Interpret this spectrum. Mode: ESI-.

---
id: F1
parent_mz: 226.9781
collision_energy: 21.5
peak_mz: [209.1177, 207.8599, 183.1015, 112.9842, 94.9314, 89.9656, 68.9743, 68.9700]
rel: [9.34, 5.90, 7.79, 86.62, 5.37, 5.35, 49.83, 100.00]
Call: Reads as inorganic or metal-containing ion. RT 194 s.

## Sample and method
Organism or sample type: Solanum lycopersicum
Instrument: Thermo Q Exactive Plus Orbitrap
Method: C30 reversed phase, negative mode
Strain: Moneymaker
Material: roots
Treatment: control (no waterlogging)
Extract: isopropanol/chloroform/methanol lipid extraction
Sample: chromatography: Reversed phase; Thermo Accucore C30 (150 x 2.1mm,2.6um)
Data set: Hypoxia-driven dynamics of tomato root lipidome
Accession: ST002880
